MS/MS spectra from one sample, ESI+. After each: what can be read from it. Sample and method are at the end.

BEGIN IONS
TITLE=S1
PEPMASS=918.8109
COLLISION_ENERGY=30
105.070 831 C8H9+
107.085 635 C8H11+
109.101 722 C8H13+
117.070 695 C9H9+
119.085 999 C9H11+
121.101 768 C9H13+
131.085 922 C10H11+
133.101 765 C10H13+
145.101 630 C11H13+
159.117 607 C12H15+
201.164 642 C15H21+
313.274 647 C19H37O3+
597.488 748
598.492 779
END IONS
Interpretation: C57H108NO7+; most likely C57H104O7 as [M+NH4]+. No structure assigned. Class: Glycerolipids. A better scan would help confirm this. Confidence 0.86. The spectrum may be mixed. RT = 20.1 min

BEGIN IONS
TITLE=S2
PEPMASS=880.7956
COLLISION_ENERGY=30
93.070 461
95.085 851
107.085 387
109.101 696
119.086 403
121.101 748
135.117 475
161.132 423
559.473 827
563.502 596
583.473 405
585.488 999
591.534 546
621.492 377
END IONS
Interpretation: By mass alone: 161.132 C12H17+, 135.117 C10H15+, 121.101 C9H13+, 119.086 C9H11+, 109.101 C8H13+, 107.085 C8H11+, 95.085 C7H11+, 93.070 C7H9+. The spectrum may be mixed. RT = 20.1 min

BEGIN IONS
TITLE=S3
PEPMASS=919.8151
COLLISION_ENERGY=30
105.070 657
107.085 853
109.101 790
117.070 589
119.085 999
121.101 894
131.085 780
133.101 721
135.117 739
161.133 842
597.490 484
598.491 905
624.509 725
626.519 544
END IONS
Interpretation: Best ion formula, uncertain: C57H108NO7+. The spectrum may be mixed. RT = 20.1 min

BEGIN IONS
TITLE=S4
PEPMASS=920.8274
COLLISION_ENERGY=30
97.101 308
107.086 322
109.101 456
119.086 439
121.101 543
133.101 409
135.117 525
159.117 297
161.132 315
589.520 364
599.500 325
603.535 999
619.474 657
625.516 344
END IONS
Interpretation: By mass alone: 161.132 C12H17+, 135.117 C10H15+, 133.101 C10H13+, 121.101 C9H13+, 109.101 C8H13+, 107.086 C8H11+, 97.101 C7H13+. The spectrum may be mixed. RT = 20.1 min

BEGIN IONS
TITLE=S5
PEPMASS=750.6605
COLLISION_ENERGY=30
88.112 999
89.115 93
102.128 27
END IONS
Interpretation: Best ion formula, uncertain: C46H88NO6+. Confidence 0.71. The spectrum may be mixed. RT = 20.1 min

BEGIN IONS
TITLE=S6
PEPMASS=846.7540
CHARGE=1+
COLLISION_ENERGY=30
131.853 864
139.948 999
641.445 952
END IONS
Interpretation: Best ion formula, uncertain: C53H100NO6+. A better scan would help confirm this. RT = 20.1 min

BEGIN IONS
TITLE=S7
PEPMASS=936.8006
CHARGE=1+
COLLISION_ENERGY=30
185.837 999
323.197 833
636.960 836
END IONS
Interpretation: Best ion formula, uncertain: C60H106NO6+. A better scan would help confirm this. RT = 20.1 min

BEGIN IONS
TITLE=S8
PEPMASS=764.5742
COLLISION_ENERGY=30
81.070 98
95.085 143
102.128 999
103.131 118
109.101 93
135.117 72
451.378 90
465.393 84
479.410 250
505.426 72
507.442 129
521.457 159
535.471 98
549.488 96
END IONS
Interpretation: By mass alone: 135.117 C10H15+, 109.101 C8H13+, 102.128 C6H16N+, 95.085 C7H11+, 81.070 C6H9+. The spectrum may be mixed. RT = 20.1 min

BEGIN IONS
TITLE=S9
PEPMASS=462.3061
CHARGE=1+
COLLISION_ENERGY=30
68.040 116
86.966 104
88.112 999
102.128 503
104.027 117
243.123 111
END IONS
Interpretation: Candidate ion formulas, none certain: C23H44NO8+ (score 0.75, explains 67%). By mass alone: 102.128 C6H16N+, 88.112 C5H14N+. RT = 20.1 min

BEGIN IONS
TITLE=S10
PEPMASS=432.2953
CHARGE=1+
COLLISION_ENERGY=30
74.096 70 C4H12N+
88.112 999 C5H14N+
102.128 224 C6H16N+
123.940 90
END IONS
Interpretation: Best ion formula, uncertain: C22H42NO7+. A better scan would help confirm this. Confidence 0.71. RT = 20.1 min

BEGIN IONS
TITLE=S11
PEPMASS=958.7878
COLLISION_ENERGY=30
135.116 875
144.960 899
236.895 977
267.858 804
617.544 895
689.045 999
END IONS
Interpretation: Best ion formula, uncertain: C62H104NO6+. A better scan would help confirm this. Much of the strong signal is not assigned to this ion. RT = 20.1 min

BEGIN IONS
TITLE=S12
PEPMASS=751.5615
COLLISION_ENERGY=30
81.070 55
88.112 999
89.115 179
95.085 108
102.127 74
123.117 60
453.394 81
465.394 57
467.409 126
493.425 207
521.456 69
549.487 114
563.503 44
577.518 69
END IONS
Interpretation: Candidate ion formulas, none certain: C46H75N2O6+ (score 0.20, explains 93%). By mass alone: 123.117 C9H15+, 102.127 C6H16N+, 95.085 C7H11+, 88.112 C5H14N+, 81.070 C6H9+. The spectrum may be mixed. RT = 20.1 min

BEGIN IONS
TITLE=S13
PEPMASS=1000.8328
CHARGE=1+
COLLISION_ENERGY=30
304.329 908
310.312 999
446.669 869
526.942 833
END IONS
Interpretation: Best ion formula, uncertain: C65H110NO6+. Much of the strong signal is not assigned to this ion. RT = 20.1 min

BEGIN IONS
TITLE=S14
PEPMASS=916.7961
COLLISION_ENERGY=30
105.070 409 C8H9+
107.085 303 C8H11+
109.101 379 C8H13+
117.070 492 C9H9+
119.085 496 C9H11+
121.101 371 C9H13+
129.070 271 C10H9+
131.085 711 C10H11+
133.101 350 C10H13+
145.101 453 C11H13+
159.117 398 C12H15+
201.164 651 C15H21+
313.274 999 C19H37O3+
597.488 874
END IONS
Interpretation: Best ion formula, uncertain: C57H106NO7+. Confidence 0.55. The spectrum may be mixed. RT = 20.1 min

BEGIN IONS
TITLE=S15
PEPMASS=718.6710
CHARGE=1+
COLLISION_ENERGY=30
77.995 758
83.085 760 C6H11+
88.112 999
97.101 834 C7H13+
447.266 648
535.793 684
END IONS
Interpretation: The ion is C46H88NO4+. A better scan would help confirm this. Confidence 0.96. RT = 20.1 min

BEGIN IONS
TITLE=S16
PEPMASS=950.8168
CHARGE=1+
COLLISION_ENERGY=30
102.128 999 C6H16N+
140.835 128
609.808 140
626.651 131
END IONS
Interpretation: Best ion formula, uncertain: C61H108NO6+. Confidence 0.85. RT = 20.2 min

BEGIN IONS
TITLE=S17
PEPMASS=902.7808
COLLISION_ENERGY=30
95.086 711 C7H11+
102.128 631
109.101 503 C8H13+
121.101 407 C9H13+
133.102 323 C10H13+
135.117 453 C10H15+
285.222 360 C20H29O+
337.276 376 C24H35N+•
563.500 999
587.502 515 C38H67O4+
589.517 642 C38H69O4+
600.507 331
601.523 365
603.534 400 C39H71O4+
END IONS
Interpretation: The ion is C56H104NO7+. Class: Glycerolipids. A better scan would help confirm this. Confidence 0.97. RT = 20.2 min

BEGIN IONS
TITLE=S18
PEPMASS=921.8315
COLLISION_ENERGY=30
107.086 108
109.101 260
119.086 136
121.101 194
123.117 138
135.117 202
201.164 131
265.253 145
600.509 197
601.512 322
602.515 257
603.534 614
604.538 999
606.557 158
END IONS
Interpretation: By mass alone: 135.117 C10H15+, 123.117 C9H15+, 121.101 C9H13+, 119.086 C9H11+, 109.101 C8H13+, 107.086 C8H11+. The spectrum may be mixed. RT = 20.2 min

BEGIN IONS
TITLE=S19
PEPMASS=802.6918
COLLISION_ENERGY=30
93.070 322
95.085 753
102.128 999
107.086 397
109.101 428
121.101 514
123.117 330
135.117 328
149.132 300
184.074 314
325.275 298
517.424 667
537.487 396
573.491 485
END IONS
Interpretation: By mass alone: 149.132 C11H17+, 135.117 C10H15+, 123.117 C9H15+, 121.101 C9H13+, 109.101 C8H13+, 107.086 C8H11+, 102.128 C6H16N+, 95.085 C7H11+, 93.070 C7H9+. RT = 20.2 min

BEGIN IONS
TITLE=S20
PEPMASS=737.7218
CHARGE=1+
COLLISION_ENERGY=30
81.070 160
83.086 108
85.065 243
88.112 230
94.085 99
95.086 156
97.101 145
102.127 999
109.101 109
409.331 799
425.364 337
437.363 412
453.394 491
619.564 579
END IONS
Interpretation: Best ion formula, uncertain: C47H94NO4+. What was isolated is the M+1 isotope of that ion. Confidence 0.80. The spectrum may be mixed. RT = 20.2 min

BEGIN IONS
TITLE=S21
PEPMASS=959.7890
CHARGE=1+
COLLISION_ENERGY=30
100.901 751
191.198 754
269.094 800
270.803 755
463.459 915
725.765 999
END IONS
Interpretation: Best ion formula, uncertain: C62H104NO6+. What was isolated is the M+1 isotope of that ion. RT = 20.2 min

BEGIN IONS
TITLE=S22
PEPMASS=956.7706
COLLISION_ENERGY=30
109.101 605 C8H13+
117.070 715 C9H9+
119.086 757 C9H11+
121.102 698 C9H13+
131.086 550 C10H11+
147.117 655 C11H15+
156.978 557
159.117 971 C12H15+
185.130 694
201.165 999
296.935 573
625.234 626
637.522 653 C45H67NO+•
END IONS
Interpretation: The ion is C62H102NO6+. Class: Glycerolipids. Confidence 0.96. RT = 20.2 min

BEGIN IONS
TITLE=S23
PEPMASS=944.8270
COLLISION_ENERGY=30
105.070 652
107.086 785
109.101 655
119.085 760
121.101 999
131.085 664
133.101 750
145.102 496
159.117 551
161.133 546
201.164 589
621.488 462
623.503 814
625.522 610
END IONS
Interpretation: By mass alone: 159.117 C12H15+, 133.101 C10H13+, 131.085 C10H11+, 121.101 C9H13+, 119.085 C9H11+, 109.101 C8H13+, 107.086 C8H11+, 105.070 C8H9+. The spectrum may be mixed. RT = 20.2 min

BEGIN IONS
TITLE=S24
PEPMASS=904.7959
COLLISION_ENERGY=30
95.085 999 C7H11+
105.070 542 C8H9+
109.101 687 C8H13+
119.085 593 C9H11+
121.101 776 C9H13+
131.085 678 C10H11+
133.101 528 C10H13+
135.117 566 C10H15+
201.163 617 C15H21+
325.274 848 C20H37O3+
585.488 987
589.519 679 C38H69O4+
605.514 690 C38H69O5+
619.539 658
END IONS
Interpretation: Best ion formula, uncertain: C56H106NO7+. The spectrum may be mixed. RT = 20.2 min

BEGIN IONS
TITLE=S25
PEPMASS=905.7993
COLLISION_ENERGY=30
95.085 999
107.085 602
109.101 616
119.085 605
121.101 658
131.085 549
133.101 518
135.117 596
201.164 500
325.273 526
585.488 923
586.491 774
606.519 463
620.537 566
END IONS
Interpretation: Best ion formula, uncertain: C56H106NO7+. The spectrum may be mixed. RT = 20.2 min

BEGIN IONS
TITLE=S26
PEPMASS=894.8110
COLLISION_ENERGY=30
95.085 683 C7H11+
107.085 334 C8H11+
109.101 455 C8H13+
119.085 324 C9H11+
121.101 399 C9H13+
131.085 390 C10H11+
135.117 374 C10H15+
201.164 293 C15H21+
573.484 290
574.491 663
575.494 745
577.518 999 C37H69O4+
589.518 355
591.534 405 C38H71O4+
END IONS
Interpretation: Best ion formula, uncertain: C55H108NO7+. The spectrum may be mixed. RT = 20.2 min

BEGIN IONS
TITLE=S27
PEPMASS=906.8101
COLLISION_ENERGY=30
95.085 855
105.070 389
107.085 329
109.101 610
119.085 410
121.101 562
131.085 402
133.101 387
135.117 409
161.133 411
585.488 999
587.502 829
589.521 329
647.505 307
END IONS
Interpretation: By mass alone: 135.117 C10H15+, 133.101 C10H13+, 131.085 C10H11+, 121.101 C9H13+, 119.085 C9H11+, 109.101 C8H13+, 107.085 C8H11+, 105.070 C8H9+, 95.085 C7H11+. The spectrum may be mixed. RT = 20.2 min

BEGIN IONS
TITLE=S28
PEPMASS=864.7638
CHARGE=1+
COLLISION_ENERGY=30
95.086 717 C7H11+
102.128 999
109.101 515 C8H13+
121.101 263 C9H13+
123.117 337 C9H15+
135.117 455 C10H15+
197.082 636
267.211 386 C20H27+
285.222 506 C20H29O+
299.260 313 C21H33N+•
549.488 642 C35H65O4+
561.487 347 C36H65O4+
577.514 271
589.513 387
END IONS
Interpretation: Best ion formula, uncertain: C53H102NO7+. A better scan would help confirm this. Confidence 0.73. RT = 20.2 min

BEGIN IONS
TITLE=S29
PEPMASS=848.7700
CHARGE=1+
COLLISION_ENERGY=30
95.086 114 C7H11+
102.128 999
265.259 76
286.817 65
495.086 78
547.482 87
549.486 134 C35H65O4+
561.489 130
563.505 76
573.978 81
589.518 232 C38H69O4+
617.549 201 C40H73O4+
744.441 76
END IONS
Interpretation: Best ion formula, uncertain: C53H102NO6+. Class: Glycerolipids. Confidence 0.89. RT = 20.2 min

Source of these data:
Species: Caenorhabditis elegans
Mass spectrometer: Thermo Orbitrap ID-X Tribrid
Sample: medium: NGM plates with OP50, 51 mM NaCl; method: positive mode lipidomics, C18; genotype: wild type; time: day 1 adult; material: whole worms (day 1 adults); chromatography: Reversed phase; Thermo Accucore Vanquish C18+ UHPLC (100 x 2.1mm, 1.5um)
Title: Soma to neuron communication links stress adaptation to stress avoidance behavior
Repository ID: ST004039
